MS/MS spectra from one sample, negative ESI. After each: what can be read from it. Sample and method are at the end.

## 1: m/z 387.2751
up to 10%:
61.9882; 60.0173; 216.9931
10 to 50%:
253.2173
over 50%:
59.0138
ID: Probably MG 16:1, C19H36O4, as [M+CH3COO]-. Estimated probability 0.78. CE 27.5.
Annotated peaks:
59.0138 = C2H3O2-
253.2173 = C16H29O2-

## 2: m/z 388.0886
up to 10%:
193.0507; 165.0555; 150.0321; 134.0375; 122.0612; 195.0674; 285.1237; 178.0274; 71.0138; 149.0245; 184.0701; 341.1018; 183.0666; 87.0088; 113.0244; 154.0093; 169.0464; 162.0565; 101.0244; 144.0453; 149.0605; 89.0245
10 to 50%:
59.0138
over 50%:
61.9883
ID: Small ions: 122.0612 C7H8NO-, 59.0138 C2H3O2-. CE 27.5.

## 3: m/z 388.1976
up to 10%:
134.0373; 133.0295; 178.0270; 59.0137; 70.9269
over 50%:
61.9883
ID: Ion formula probably C18H30NO8-. Estimated probability 0.78. CE 27.5.
Annotated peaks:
133.0295 = C8H5O2-

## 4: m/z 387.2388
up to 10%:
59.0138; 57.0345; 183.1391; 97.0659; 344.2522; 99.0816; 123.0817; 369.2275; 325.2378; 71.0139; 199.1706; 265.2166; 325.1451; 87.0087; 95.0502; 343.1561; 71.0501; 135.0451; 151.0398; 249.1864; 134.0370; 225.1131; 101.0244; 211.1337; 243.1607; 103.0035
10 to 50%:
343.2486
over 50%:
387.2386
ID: C20H35O7-; most likely C20H36O7 as [M-H]-. No structure assigned. CE 27.5.

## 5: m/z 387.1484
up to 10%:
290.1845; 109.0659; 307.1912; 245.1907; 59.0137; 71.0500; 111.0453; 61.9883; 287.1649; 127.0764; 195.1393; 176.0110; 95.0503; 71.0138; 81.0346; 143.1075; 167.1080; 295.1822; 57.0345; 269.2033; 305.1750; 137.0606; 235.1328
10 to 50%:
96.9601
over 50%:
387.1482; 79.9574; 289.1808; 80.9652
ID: Small ions: 111.0453 C6H7O2-, 109.0659 C7H9O-, 71.0500 C4H7O-, 59.0137 C2H3O2-. CE 27.5.

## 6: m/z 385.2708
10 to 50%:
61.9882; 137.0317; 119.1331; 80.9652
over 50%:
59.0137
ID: Ion formula probably C20H37N2O5-. Estimated probability 0.71. CE 27.5.
Annotated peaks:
59.0137 = C2H3O2-

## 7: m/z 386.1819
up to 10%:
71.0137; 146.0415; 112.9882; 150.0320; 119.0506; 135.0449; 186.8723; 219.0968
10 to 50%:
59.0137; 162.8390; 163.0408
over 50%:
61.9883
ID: Tentative formulas, best first: C18H28NO8- 0.82. Under C18H28NO8-: main product ions: 163.0408 C9H7O3-, 135.0449 C8H7O2-, 119.0506 C8H7O-, 112.9882 C4HO4-, 71.0137 C3H3O2-, 59.0137 C2H3O2-. CE 27.5.

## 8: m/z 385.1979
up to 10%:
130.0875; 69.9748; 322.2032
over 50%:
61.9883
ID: Ion formula probably C18H29N2O7-. Estimated probability 0.53. CE 27.5.
Annotated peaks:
130.0875 = C6H12NO2-

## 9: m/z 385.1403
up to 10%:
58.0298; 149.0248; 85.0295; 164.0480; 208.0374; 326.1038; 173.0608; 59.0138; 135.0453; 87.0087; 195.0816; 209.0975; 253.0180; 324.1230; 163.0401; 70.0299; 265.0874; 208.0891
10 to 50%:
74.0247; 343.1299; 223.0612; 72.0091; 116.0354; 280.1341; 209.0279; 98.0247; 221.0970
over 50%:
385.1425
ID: Tentative formulas, best first: C20H21N2O6- 0.69. Top candidate: [M-H]- of C20H22N2O6. Under C20H21N2O6-: main product ions: 343.1299 C18H19N2O5-, 326.1038 C18H16NO5-, 280.1341 C18H18NO2-, 265.0874 C17H13O3-, 223.0612 C11H11O5-, 221.0970 C16H13O-, 209.0975 C15H13O-, 195.0816 C14H11O-, 173.0608 C11H9O2-, 163.0401 C9H7O3-, 149.0248 C8H5O3-, 135.0453 C8H7O2-, 116.0354 C4H6NO3-, 98.0247 C4H4NO2-, 87.0087 C3H3O3-, 85.0295 C4H5O2-, 74.0247 C2H4NO2-, 72.0091 C2H2NO2-, 70.0299 C3H4NO-, 59.0138 C2H3O2-, 58.0298 C2H4NO-. Neutral losses: C2H2O to 343.1299. CE 27.5.

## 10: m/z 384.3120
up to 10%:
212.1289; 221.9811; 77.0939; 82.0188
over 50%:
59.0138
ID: C22H42NO4-; most likely C22H43NO4 as [M-H]-. No structure assigned. Estimated probability 0.74. CE 27.5.
Possible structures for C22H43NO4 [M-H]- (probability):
0.07 [(2R,3S)-2-acetamido-1-hydroxyoctadecan-3-yl] acetate, CCCCCCCCCCCCCCCC(OC(C)=O)C(CO)NC(C)=O
0.04 1,2-diacetylsphingosine, CCCCCCCCCCCCCCCC(O)C(COC(C)=O)NC(C)=O
0.89 none of these
Annotated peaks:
59.0138 = C2H3O2-

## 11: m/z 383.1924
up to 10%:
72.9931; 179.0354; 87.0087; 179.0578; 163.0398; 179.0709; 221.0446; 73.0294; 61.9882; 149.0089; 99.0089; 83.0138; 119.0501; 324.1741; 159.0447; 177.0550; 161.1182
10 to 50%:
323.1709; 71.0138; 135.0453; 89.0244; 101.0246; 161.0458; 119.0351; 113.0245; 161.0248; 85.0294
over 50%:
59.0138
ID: C16H31O10-; most likely C14H28O8 as [M+CH3COO]-. No structure assigned. Estimated probability 0.83. CE 27.5.
Annotated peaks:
59.0138 = C2H3O2-
71.0138 = C3H3O2-
72.9931 = C2HO3-
73.0294 = C3H5O2-
83.0138 = C4H3O2-
85.0294 = C4H5O2-
87.0087 = C3H3O3-
89.0244 = C3H5O3-
99.0089 = C4H3O3-
101.0246 = C4H5O3-
113.0245 = C5H5O3-
119.0351 = C4H7O4-
119.0501 = C8H7O-
135.0453 = C8H7O2-
149.0089 = C4H5O6-
159.0447 = C10H7O2-
161.0248 = C9H5O3-
161.0458 = C6H9O5-
163.0398 = C9H7O3-
179.0354 = C9H7O4-
179.0709 = C10H11O3-

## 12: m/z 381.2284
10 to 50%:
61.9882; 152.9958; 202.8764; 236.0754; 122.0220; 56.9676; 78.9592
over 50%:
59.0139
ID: Tentative formulas, best first: C21H33O6- 0.37. Small ions: 59.0139 C2H3O2-. CE 27.5.

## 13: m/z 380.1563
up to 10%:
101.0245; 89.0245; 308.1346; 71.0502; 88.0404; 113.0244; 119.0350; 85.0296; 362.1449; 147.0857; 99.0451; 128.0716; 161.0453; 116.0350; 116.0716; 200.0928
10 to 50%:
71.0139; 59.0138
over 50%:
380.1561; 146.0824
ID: Likely CC(C)(COC1OC(CO)C(O)C(O)C1O)C(O)C(=O)NCCC(=O)O or a close isomer (C15H27NO10, [M-H]-). Estimated probability 0.71. CE 27.5.
Possible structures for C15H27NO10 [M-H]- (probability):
0.71 CC(C)(COC1OC(CO)C(O)C(O)C1O)C(O)C(=O)NCCC(=O)O
0.29 none of these
Annotated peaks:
59.0138 = C2H3O2-
71.0139 = C3H3O2-
71.0502 = C4H7O-
85.0296 = C4H5O2-
88.0404 = C3H6NO2-
89.0245 = C3H5O3-
101.0245 = C4H5O3-
113.0244 = C5H5O3-
119.0350 = C4H7O4-
146.0824 = C6H12NO3-
380.1561 = C15H26NO10- precursor

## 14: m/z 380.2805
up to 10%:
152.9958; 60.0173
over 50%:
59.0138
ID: Ion formula probably C22H38NO4-. Estimated probability 0.81. CE 27.5.
Annotated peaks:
59.0138 = C2H3O2-

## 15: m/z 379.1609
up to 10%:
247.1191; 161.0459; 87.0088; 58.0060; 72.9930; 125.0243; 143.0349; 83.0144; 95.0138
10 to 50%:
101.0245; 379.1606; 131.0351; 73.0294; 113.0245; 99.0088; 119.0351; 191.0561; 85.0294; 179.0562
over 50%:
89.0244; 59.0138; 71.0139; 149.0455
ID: Tentatively 3-Methyl-3-butenyl apiosyl-(1->6)-glucoside, C=C(C)CCOC1OC(COC2OCC(O)(CO)C2O)C(O)C(O)C1O or a related isomer (C16H28O10, [M-H]-). Estimated probability 0.51. CE 27.5.
Possible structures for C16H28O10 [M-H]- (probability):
0.10 3-Methyl-3-butenyl apiosyl-(1->6)-glucoside, C=C(C)CCOC1OC(COC2OCC(O)(CO)C2O)C(O)C(O)C1O
0.90 none of these
Annotated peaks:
59.0138 = C2H3O2-
71.0139 = C3H3O2-
72.9930 = C2HO3-
73.0294 = C3H5O2-
85.0294 = C4H5O2-
87.0088 = C3H3O3-
89.0244 = C3H5O3-
99.0088 = C4H3O3-
101.0245 = C4H5O3-
113.0245 = C5H5O3-
119.0351 = C4H7O4-
131.0351 = C5H7O4-
149.0455 = C5H9O5-
161.0459 = C6H9O5-
179.0562 = C6H11O6-
191.0561 = C7H11O6-
247.1191 = C11H19O6-
379.1606 = C16H27O10- precursor

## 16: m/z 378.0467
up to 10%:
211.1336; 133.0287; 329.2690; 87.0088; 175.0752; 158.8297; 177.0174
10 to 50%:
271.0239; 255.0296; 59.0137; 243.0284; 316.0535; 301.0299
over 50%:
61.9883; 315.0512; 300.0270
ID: Small ions: 87.0088 C3H3O3-, 59.0137 C2H3O2-. CE 27.5.

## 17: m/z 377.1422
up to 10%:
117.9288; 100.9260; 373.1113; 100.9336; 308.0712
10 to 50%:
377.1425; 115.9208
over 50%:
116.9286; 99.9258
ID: Reads as iron adduct ion (FeC16H32NO3Cl-). Estimated probability 0.59. CE 27.5.

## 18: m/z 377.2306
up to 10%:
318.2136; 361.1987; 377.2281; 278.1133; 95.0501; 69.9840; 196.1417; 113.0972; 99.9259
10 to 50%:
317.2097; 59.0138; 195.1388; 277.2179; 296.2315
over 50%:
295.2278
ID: Neutral losses: C2H4O2 to 317.2097. Small ions: 95.0501 C6H7O-, 59.0138 C2H3O2-. CE 27.5.

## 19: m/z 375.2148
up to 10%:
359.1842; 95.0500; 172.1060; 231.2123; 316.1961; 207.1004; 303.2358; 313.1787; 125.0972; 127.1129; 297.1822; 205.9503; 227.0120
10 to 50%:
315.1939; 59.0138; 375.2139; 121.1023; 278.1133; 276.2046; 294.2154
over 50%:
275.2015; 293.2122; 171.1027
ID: Neutral losses: C2H4O2 to 315.1939. Small ions: 171.1027 C9H15O3-, 121.1023 C9H13-, 95.0500 C6H7O-, 59.0138 C2H3O2-. CE 27.5.

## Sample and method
Species named by the depositors: Pterocarpus macrocarpus
Instrument: Q Exactive
Study: Reference metabolome of Pterocarpus macrocarpus, several tissues, redundant spectra removed
